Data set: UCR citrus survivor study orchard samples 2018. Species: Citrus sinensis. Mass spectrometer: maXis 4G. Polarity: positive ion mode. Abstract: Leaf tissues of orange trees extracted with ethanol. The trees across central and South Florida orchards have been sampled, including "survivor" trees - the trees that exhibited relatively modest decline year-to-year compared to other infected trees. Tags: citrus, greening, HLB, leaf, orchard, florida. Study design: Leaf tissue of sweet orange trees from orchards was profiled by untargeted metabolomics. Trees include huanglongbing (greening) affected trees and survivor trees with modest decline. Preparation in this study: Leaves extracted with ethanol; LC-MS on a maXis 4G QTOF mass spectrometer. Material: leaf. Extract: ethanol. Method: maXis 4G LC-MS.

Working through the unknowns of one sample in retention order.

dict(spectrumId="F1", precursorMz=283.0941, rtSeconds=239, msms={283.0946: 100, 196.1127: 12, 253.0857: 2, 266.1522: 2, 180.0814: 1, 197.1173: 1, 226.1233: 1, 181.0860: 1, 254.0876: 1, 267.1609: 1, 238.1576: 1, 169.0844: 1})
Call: Composition C15H16NaO4+; not identified further. Another ion of the same compound would help confirm this.

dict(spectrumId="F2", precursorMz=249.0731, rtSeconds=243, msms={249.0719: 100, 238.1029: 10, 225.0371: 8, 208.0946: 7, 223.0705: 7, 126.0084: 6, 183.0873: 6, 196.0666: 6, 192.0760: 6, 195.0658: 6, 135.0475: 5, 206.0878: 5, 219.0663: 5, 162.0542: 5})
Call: Ion formula probably C11H14NaO5+. This scan alone may not settle the call.

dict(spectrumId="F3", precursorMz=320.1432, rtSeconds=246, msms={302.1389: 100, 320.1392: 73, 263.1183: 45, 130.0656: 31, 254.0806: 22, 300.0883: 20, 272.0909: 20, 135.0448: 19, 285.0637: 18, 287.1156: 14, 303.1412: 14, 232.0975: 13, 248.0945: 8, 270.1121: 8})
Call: Reads as metal adduct ion.

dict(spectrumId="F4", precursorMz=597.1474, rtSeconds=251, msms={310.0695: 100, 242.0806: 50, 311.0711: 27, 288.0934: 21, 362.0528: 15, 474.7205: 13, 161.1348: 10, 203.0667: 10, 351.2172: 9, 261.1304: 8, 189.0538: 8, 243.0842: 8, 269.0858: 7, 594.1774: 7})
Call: Composition C30H26N2NaO10+; not identified further. This scan alone may not settle the call.
Fragment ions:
- 189.0538: C11H9O3+
- 242.0806: C14H12NO3+

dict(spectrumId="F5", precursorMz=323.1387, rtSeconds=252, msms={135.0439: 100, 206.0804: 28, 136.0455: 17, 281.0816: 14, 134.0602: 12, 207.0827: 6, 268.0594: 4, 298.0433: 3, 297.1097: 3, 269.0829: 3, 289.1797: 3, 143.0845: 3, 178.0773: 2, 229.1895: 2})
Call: Ion C19H19N2O3+, likely [M+H]+ of C19H18N2O3; structure open.
Fragment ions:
- 134.0602: C8H8NO+
- 135.0439: C8H7O2+
- 206.0804: C11H12NO3+

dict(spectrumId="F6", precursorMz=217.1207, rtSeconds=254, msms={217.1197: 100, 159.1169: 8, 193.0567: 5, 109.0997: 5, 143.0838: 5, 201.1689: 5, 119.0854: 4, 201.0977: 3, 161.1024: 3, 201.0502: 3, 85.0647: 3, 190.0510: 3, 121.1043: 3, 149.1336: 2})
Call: Ion formula probably C12H18NaO2+. Another ion of the same compound would help confirm this.

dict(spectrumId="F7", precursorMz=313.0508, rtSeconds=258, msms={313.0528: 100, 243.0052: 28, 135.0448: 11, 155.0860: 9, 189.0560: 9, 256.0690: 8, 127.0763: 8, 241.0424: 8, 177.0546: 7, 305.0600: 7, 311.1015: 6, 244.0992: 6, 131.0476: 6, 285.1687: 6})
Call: Small ions: 127.0763 C7H11O2+.

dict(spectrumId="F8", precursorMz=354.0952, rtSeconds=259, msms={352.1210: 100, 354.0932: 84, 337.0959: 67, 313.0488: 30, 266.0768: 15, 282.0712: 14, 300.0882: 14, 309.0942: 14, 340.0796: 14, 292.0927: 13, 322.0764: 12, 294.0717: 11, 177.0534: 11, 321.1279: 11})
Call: Composition C17H17NNaO6+; not identified further. Another ion of the same compound would help confirm this.

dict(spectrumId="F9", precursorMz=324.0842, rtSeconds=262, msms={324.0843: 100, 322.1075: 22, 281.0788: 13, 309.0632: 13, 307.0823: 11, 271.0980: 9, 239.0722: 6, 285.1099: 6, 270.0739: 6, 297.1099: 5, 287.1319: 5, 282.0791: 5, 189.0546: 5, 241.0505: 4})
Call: Ion C16H15NNaO5+, likely [M+Na]+ of C16H15NO5; structure open.

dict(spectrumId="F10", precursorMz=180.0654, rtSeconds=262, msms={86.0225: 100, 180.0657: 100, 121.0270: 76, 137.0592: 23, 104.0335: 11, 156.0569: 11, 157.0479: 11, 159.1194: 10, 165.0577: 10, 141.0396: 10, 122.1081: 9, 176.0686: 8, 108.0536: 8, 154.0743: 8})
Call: Composition C9H10NO3+; not identified further. This scan alone may not settle the call.

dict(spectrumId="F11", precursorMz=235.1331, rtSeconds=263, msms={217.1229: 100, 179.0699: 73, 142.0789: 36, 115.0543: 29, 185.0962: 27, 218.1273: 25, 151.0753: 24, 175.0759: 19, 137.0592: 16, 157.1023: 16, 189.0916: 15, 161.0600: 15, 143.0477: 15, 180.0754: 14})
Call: Ion C14H19O3+, likely [M+H]+ of C14H18O3; structure open.
Fragment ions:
- 115.0543: C9H7+
- 137.0592: C8H9O2+ (C6H10O lost)
- 151.0753: C9H11O2+ (C5H8O lost)
- 161.0600: C10H9O2+ (C4H10O lost)
- 175.0759: C11H11O2+ (C3H8O lost)
- 179.0699: C10H11O3+ (C4H8 lost)
- 185.0962: C13H13O+ (CH6O2 lost)
- 189.0916: C12H13O2+ (C2H6O lost)
- 217.1229: C14H17O2+ (H2O lost)

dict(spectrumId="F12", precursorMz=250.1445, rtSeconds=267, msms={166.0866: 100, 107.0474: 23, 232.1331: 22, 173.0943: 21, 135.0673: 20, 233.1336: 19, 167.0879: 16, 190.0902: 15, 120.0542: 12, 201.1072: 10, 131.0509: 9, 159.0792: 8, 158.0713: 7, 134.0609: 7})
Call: Precursor loses H2O to 232.1331. Candidate ion formulas, none certain: C14H20NO3+ 0.83. Top candidate: [M+H]+ of C14H19NO3. Assuming C14H20NO3+: fragment formulas: 232.1331 C14H18NO2+, 166.0866 C9H12NO2+, 134.0609 C8H8NO+.

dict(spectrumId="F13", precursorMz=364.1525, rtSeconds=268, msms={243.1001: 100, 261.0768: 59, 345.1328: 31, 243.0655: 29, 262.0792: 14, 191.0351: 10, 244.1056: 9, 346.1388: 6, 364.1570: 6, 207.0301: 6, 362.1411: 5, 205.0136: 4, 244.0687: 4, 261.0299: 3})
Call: Ion formula probably C20H23NNaO4+. This scan alone may not settle the call.
Fragment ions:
- 243.0655: C14H11O4+

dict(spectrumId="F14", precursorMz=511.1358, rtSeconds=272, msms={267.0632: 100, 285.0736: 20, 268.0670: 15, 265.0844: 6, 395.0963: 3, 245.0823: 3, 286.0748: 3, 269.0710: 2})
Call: Ion formula probably C28H24NaO8+.
Fragment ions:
- 285.0736: C14H14NaO5+

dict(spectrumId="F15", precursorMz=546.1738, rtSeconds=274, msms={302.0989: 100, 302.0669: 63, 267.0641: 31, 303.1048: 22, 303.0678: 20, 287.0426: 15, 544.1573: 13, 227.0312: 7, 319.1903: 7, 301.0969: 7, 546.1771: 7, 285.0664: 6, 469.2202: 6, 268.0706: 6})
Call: Candidate ion formulas, none certain: C28H29NNaO9+ 0.17.
